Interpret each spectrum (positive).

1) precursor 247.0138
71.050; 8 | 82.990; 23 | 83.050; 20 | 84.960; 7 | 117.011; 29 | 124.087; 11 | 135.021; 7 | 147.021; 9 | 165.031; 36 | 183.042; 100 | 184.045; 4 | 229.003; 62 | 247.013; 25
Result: Ion C5H13O7P2+, likely [M+H]+ of C5H12O7P2; structure open. Estimated probability 0.90. Observed at 92 s.

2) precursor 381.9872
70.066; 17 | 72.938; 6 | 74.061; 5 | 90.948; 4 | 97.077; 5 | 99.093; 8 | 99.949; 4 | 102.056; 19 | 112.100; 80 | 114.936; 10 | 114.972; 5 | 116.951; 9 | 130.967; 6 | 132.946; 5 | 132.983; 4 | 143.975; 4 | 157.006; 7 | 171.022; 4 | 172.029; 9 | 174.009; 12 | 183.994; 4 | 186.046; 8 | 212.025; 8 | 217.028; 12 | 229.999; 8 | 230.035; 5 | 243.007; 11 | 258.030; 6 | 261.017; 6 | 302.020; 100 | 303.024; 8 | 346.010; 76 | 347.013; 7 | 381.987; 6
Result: Probably not a sample metabolite as such: iron adduct ion, FeC13H12NO9+. Estimated probability 0.62. Observed at 94 s.

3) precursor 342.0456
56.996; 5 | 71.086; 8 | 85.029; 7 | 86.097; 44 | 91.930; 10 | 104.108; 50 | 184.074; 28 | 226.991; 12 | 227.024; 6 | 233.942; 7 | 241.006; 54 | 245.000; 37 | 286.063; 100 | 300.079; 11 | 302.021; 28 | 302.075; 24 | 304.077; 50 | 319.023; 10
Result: By mass alone: 104.108 C5H14NO+, 86.097 C5H12N+, 85.029 C4H5O2+, 71.086 C5H11+. Possible markers: 104.108 (choline). Formula: undetermined. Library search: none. Observed at 94 s.

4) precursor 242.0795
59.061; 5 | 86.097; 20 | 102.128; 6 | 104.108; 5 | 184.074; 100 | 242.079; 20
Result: Tentative composition C7H17NO6P+. Estimated probability 0.75. Observed at 95 s.
Structure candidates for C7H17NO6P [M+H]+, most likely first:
  C[N+](C)(C)CCOP(=O)(O)OCC(=O)O (38%)
  other (62%)

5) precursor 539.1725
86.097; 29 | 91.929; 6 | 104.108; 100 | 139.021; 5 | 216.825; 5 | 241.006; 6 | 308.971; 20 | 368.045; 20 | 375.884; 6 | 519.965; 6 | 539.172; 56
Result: By mass alone: 104.108 C5H14NO+, 86.097 C5H12N+. Possible markers: 104.108 (choline), 86.097 (leucine or isoleucine immonium). Ranked ion formulas (unconfirmed): C20H31N2O15+, score 0.10. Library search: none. Observed at 95 s.

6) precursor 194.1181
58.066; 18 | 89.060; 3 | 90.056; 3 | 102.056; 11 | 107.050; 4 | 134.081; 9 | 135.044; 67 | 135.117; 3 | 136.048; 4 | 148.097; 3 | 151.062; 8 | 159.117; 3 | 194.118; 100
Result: Losses from the precursor: C3H9N to 135.044. Tentatively (4-carboxyphenyl)methyl-trimethylazanium, C[N+](C)(C)Cc1ccc(C(=O)O)cc1 (C11H16NO2, [M]+). Estimated probability 0.53. Observed at 96 s.
Structure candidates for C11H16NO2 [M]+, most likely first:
  (4-carboxyphenyl)methyl-trimethylazanium, C[N+](C)(C)Cc1ccc(C(=O)O)cc1 (53%)
  (3-carboxyphenyl)methyl-trimethylazanium, C[N+](C)(C)Cc1cccc(C(=O)O)c1 (6%)
  other (41%)

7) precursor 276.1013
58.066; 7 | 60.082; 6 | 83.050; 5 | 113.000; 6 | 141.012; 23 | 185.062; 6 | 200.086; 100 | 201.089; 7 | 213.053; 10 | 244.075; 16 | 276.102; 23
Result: Probably not a sample metabolite as such: iron adduct ion, FeC11H24O4+. Estimated probability 0.69. Observed at 97 s.

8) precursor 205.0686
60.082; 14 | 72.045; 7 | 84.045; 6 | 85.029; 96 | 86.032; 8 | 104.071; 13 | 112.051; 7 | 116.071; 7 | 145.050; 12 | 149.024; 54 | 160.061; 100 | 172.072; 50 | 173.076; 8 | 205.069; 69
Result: Ion formula C6H14NaO6+; adduct and structure open. A better scan would help confirm this. Observed at 97 s.

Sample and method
Organism or sample type: Homo sapiens
Mass spectrometer: Q-Exactive
Study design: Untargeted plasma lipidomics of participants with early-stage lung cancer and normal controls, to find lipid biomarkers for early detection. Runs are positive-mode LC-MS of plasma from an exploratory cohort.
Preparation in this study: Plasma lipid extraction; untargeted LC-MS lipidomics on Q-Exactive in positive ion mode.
Material: plasma
Method: positive mode LC-MS, Q-Exactive
Clinical group: normal control
Title: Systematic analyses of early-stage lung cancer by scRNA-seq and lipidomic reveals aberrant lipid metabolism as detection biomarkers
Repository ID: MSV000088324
